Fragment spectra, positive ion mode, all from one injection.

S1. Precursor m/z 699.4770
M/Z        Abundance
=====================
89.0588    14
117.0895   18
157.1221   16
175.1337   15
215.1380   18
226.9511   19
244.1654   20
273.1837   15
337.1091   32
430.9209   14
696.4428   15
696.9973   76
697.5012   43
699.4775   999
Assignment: Best ion formula, uncertain: C40H68NaO8+. Another ion of the same compound would help confirm this. Elutes at 8.0 min.

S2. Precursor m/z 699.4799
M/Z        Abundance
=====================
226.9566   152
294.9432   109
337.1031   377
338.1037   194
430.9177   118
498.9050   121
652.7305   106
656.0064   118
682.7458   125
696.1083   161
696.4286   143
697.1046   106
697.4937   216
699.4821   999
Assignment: Best ion formula, uncertain: C40H68NaO8+. Elutes at 7.9 min.

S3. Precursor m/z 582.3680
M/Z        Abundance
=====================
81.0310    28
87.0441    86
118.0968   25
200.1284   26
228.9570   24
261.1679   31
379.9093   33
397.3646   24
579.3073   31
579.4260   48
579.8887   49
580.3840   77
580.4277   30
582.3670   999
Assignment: Small ions: 118.0968 C4H12N3O+, 87.0441 C4H7O2+. No formula scored well. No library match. Elutes at 7.8 min.

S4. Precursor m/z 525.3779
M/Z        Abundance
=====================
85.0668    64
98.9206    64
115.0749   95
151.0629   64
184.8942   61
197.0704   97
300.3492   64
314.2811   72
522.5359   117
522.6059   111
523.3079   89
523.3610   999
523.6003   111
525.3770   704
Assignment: Composition C28H54NaO7+; not identified further. This scan alone may not settle the call. Elutes at 7.7 min.

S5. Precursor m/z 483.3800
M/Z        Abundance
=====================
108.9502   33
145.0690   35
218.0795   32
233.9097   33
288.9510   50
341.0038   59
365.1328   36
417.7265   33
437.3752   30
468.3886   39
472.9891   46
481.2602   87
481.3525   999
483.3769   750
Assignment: Best ion formula, uncertain: C30H52NaO3+. This scan alone may not settle the call. Much of the strong signal is not assigned to this ion. Elutes at 7.7 min.

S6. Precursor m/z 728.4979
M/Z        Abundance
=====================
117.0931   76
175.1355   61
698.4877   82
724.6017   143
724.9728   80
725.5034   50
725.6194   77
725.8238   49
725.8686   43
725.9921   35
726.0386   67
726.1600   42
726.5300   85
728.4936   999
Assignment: Mass differences fit CH2O to 698.4877. No formula scored well. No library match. Elutes at 8.1 min.

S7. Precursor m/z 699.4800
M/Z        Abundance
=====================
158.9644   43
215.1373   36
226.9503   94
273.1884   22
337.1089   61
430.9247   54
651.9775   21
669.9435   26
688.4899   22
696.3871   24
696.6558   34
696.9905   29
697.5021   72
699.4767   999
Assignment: Best ion formula, uncertain: C40H68NaO8+. Another ion of the same compound would help confirm this. Elutes at 8.0 min.

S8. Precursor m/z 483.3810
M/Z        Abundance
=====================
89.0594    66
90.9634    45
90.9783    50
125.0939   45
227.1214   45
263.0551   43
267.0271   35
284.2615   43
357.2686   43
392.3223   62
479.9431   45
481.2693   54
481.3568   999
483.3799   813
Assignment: Composition C30H52NaO3+; not identified further. This scan alone may not settle the call. Elutes at 7.7 min.

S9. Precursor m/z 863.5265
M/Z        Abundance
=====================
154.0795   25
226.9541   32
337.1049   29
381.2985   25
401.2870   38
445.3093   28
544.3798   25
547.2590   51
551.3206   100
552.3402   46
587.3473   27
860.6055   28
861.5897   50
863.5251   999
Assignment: No formula scored well. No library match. Elutes at 7.7 min.

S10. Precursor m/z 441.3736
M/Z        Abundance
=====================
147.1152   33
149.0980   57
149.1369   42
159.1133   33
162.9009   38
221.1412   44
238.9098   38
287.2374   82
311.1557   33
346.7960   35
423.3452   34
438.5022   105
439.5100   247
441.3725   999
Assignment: Best ion formula, uncertain: C30H49O2+. This scan alone may not settle the call. Elutes at 8.0 min.

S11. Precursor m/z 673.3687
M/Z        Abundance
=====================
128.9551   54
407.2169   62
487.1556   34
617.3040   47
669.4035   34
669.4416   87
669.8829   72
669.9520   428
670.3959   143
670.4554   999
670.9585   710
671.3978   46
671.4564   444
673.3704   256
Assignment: Best ion formula, uncertain: C39H54NaO8+. Another ion of the same compound would help confirm this. Much of the strong signal is not assigned to this ion. Elutes at 7.9 min.

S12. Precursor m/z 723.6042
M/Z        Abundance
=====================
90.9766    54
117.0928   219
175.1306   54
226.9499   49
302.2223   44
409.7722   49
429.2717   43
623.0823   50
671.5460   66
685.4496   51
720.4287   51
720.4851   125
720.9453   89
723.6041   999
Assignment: Best ion formula, uncertain: C44H80N2NaO4+. Another ion of the same compound would help confirm this. Elutes at 8.1 min.

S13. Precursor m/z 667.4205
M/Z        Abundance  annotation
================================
87.0432    261        C4H7O2+
203.1295   213
226.9564   72
311.2896   90
599.4315   999        C37H59O6+ loss of CHNaO2
600.4328   229
601.4410   111
621.4179   262
622.4074   130
646.4321   117
646.9360   124
664.4665   84
665.4584   72
667.4116   129        C38H60NaO8+ (precursor)
Assignment: Best ion formula, uncertain: C38H60NaO8+. This scan alone may not settle the call. Elutes at 8.3 min.

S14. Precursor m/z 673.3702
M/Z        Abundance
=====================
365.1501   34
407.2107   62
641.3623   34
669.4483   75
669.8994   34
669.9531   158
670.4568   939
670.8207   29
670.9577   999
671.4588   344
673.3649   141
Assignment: Best ion formula, uncertain: C39H54NaO8+. Another ion of the same compound would help confirm this. Much of the strong signal is not assigned to this ion. Elutes at 7.9 min.

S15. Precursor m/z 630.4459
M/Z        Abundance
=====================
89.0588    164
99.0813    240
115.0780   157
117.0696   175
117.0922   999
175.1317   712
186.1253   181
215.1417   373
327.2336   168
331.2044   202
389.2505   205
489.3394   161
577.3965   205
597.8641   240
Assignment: Small ions: 117.0696 C9H9+, 89.0588 C4H9O2+. Commonly read as 89.0588 (polyethylene glycol unit), though other structures fit. No formula scored well. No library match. Elutes at 7.6 min.

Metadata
Organism: Homo sapiens
Acquired on: maXis
Preparation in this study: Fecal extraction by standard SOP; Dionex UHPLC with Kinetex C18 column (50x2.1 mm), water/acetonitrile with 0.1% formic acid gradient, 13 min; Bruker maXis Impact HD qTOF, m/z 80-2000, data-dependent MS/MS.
Run details: material: feces
Study: Danone fermentation study
Tags: fecal, fermentation, fermented foods
Accession: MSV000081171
